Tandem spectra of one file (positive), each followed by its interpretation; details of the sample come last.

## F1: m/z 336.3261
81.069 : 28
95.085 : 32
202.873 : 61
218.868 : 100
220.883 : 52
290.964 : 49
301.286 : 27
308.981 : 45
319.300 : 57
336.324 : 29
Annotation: The ion is C22H42NO+. A better scan would help confirm this. The spectrum may be mixed. Observed at 16.8 min. Energy setting: 32.

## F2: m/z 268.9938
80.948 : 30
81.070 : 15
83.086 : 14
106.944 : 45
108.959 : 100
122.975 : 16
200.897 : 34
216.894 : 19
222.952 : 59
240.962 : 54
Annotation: Reads as inorganic or metal-containing ion. The spectrum may be mixed. Observed at 16.8 min. Energy setting: 32.

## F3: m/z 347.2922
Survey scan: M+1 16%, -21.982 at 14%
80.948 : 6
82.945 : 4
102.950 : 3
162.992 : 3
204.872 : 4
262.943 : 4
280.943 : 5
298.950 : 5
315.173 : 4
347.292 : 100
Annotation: The ion is C21H40NaO2+. This ion alone may not settle the call. Observed at 16.8 min. Energy setting: 32.

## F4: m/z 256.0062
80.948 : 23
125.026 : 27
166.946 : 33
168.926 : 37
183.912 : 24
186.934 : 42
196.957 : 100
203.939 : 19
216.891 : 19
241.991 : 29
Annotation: Reads as inorganic or metal-containing ion. The spectrum may be mixed. Observed at 16.8 min. Energy setting: 32.

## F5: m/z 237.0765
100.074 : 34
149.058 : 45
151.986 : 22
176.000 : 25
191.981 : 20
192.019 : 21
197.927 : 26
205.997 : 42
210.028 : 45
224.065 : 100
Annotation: No formula scored well. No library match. The spectrum may be mixed. Observed at 16.8 min. Energy setting: 32.

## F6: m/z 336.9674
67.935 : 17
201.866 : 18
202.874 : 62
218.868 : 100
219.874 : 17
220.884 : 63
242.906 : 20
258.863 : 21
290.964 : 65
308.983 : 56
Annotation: Reads as inorganic or metal-containing ion. The spectrum may be mixed. Observed at 16.9 min. Energy setting: 32.

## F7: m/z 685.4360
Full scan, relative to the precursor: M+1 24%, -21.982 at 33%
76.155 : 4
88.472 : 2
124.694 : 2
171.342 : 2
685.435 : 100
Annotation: The ion is C42H63NaO4P+. This ion alone may not settle the call. Observed at 16.9 min. Energy setting: 32.

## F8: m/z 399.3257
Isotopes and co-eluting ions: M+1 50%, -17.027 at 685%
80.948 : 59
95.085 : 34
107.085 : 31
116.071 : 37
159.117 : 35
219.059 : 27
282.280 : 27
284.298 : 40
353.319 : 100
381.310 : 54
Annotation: Low-mass fragments fit 159.117 C12H15+, 116.071 C5H10NO2+, 107.085 C8H11+, 95.085 C7H11+. No formula scored well. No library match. Observed at 16.9 min. Energy setting: 32.

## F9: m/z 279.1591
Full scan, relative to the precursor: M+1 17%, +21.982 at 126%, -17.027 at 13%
57.070 : 4
71.086 : 4 C5H11+
80.948 : 3
149.023 : 100 C8H5O3+ (loss of C8H18O)
150.990 : 4
167.034 : 6 C8H7O4+ (loss of C8H16)
206.866 : 3
208.882 : 3
216.999 : 3
235.011 : 4
Annotation: The ion is C16H23O4+. A better scan would help confirm this. Observed at 16.9 min. Energy setting: 32.
Possible structures for C16H22O4 [M+H]+ (probability): Octyl hydrogen phthalate, CCCCCCCCOC(=O)c1ccccc1C(=O)O (0.10) | Diisobutyl phthalate, CC(C)COC(=O)c1ccccc1C(=O)OCC(C)C (0.07) | MEHP, CCCCC(CC)COC(=O)c1ccccc1C(=O)O (0.06) | Dibutyl phthalate, CCCCOC(=O)c1ccccc1C(=O)OCCCC (0.04) | other (0.73)

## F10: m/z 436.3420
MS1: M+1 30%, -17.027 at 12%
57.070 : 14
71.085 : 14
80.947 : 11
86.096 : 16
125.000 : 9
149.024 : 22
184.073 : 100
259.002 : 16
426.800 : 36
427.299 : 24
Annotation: Low-mass fragments fit 86.096 C5H12N+, 71.085 C5H11+, 57.070 C4H9+. No formula scored well. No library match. Observed at 16.9 min. Energy setting: 32.

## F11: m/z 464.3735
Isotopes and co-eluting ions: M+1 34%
74.096 : 100 C4H12N+
80.948 : 8
264.267 : 7
302.792 : 4
331.290 : 3
404.311 : 4
453.884 : 4
Annotation: Ion formula probably C28H50NO4+. Observed at 16.9 min. Energy setting: 32.

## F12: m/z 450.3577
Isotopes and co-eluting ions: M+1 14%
60.081 : 100 C3H10N+
67.882 : 7
75.092 : 7
80.948 : 14
130.901 : 8
278.053 : 6
307.808 : 8
Annotation: Ion formula probably C27H48NO4+. Observed at 16.9 min. Energy setting: 32.

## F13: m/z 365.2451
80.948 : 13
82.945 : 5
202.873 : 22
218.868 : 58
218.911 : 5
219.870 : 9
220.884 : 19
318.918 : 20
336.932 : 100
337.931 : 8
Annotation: Ion formula probably C23H34NaO2+. This ion alone may not settle the call. Much of the strong signal is not assigned to this ion. The spectrum may be mixed. Observed at 16.9 min. Energy setting: 32.

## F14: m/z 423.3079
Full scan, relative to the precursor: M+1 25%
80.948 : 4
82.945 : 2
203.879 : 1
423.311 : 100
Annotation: Ion formula probably C23H44NaO5+. This ion alone may not settle the call. Observed at 16.9 min. Energy setting: 32.

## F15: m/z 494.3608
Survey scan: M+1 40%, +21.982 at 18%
80.947 : 6
82.945 : 5
84.080 : 8 C5H10N+
105.035 : 4
155.013 : 4
269.957 : 24
322.347 : 100 C22H44N+ (loss of C3H9O6P)
340.359 : 42 C22H46NO+ (loss of C3H7O5P)
420.338 : 8
476.350 : 28 C25H51NO5P+ (loss of H2O)
Annotation: Probably LPE O-20:1, C25H52NO6P, as [M+H]+. Observed at 16.9 min. Energy setting: 32.

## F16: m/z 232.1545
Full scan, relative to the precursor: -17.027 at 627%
82.945 : 6
99.044 : 7 C5H7O2+ (loss of C6H15NO2)
100.112 : 14 C6H14N+ (loss of C5H8O4)
106.961 : 7
143.071 : 100 C7H11O3+ (loss of C4H11NO)
143.108 : 7 C8H15O2+ (loss of C3H7NO2)
174.129 : 11
189.935 : 6
217.085 : 11
232.156 : 53 precursor
Annotation: Ion formula probably C11H22NO4+. Observed at 16.9 min. Energy setting: 32.

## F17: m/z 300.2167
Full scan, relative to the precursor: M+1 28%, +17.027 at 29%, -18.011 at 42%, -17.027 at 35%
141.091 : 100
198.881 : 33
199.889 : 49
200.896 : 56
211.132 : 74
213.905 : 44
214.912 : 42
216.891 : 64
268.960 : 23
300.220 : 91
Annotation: Low-mass fragments fit 141.091 C8H13O2+. No formula scored well. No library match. Observed at 16.9 min. Energy setting: 32.

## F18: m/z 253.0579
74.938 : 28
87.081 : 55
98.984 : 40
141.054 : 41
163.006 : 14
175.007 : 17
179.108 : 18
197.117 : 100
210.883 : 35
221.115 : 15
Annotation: Low-mass fragments fit 141.054 C7H9O3+, 87.081 C5H11O+. No formula scored well. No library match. The spectrum may be mixed. Observed at 16.9 min. Energy setting: 32.

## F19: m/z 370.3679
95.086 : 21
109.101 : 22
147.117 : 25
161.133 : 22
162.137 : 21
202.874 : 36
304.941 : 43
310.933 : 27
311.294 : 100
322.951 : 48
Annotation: Neutral losses: C3H9N to 311.294. Low-mass fragments fit 161.133 C12H17+, 147.117 C11H15+, 109.101 C8H13+, 95.086 C7H11+. No formula scored well. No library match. The spectrum may be mixed. Observed at 16.9 min. Energy setting: 32.

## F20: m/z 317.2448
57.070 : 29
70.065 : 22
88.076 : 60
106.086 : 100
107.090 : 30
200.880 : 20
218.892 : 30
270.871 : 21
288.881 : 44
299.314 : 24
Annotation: Low-mass fragments fit 106.086 C4H12NO2+, 88.076 C4H10NO+, 70.065 C4H8N+, 57.070 C4H9+. No formula scored well. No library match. The spectrum may be mixed. Observed at 17.0 min. Energy setting: 32.

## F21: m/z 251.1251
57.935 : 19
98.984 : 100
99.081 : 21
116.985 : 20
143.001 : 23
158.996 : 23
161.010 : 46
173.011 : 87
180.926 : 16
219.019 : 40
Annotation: Low-mass fragments fit 99.081 C6H11O+. No formula scored well. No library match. The spectrum may be mixed. Observed at 17.0 min. Energy setting: 32.

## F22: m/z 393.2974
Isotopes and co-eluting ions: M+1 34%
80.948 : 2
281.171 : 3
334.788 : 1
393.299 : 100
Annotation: Ion formula probably C22H42NaO4+. Observed at 17.0 min. Energy setting: 32.

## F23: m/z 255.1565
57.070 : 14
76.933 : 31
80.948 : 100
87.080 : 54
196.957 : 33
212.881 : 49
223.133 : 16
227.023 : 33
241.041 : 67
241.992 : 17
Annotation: Low-mass fragments fit 87.080 C5H11O+, 57.070 C4H9+. No formula scored well. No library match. The spectrum may be mixed. Observed at 17.0 min. Energy setting: 32.

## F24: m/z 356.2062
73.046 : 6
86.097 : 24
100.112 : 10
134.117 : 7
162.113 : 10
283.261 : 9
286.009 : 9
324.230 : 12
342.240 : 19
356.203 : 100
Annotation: Low-mass fragments fit 162.113 C7H16NO3+, 100.112 C6H14N+, 86.097 C5H12N+. No formula scored well. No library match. Observed at 17.0 min. Energy setting: 32.

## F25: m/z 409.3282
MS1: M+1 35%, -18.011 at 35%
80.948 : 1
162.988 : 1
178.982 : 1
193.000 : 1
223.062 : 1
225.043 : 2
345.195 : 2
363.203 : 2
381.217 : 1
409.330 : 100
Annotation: Ion formula probably C23H46NaO4+. This ion alone may not settle the call. Observed at 17.0 min. Energy setting: 32.

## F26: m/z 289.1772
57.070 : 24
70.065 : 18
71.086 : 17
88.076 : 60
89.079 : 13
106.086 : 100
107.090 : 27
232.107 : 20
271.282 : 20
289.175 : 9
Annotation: Low-mass fragments fit 106.086 C4H12NO2+, 88.076 C4H10NO+, 71.086 C5H11+, 70.065 C4H8N+, 57.070 C4H9+. No formula scored well. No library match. The spectrum may be mixed. Observed at 17.0 min. Energy setting: 32.

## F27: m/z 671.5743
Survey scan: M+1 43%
81.070 : 2 C6H9+
95.086 : 3 C7H11+
109.101 : 3 C8H13+
135.117 : 3 C10H15+
147.117 : 4 C11H15+
149.133 : 2 C11H17+
161.132 : 4 C12H17+
303.229 : 46 C18H32NaO2+
369.350 : 5
671.575 : 100 precursor
Annotation: Tentatively the lipid CE 18:2 (C45H76O2, [M+Na]+). Observed at 17.0 min. Energy setting: 32.

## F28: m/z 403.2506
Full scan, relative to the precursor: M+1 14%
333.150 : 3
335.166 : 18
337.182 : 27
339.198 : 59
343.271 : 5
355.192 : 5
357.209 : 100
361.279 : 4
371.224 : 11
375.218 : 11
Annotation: Neutral losses: CH4O to 371.224, C2H6O to 357.209. No formula scored well. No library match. Observed at 17.0 min. Energy setting: 32.

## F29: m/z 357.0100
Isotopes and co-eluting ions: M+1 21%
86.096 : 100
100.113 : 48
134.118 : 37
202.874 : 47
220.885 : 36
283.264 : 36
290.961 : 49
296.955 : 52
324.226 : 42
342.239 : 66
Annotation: Reads as inorganic or metal-containing ion. Observed at 17.0 min. Energy setting: 32.

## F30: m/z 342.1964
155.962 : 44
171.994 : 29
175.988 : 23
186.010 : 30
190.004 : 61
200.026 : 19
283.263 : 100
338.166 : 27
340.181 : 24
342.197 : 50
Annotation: No formula scored well. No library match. The spectrum may be mixed. Observed at 17.0 min. Energy setting: 32.

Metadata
Organism: Homo sapiens
Instrument: Thermo Q Exactive HF-X Orbitrap
Clinical group: normal semen quality
Birth outcome: Not-live birth
Material: seminal plasma
Sample: chromatography: Reversed phase; Acquity UPLC HSS T3 C18 (100 x 2.1mm, 1.8um); seminal quality: NSQ
Data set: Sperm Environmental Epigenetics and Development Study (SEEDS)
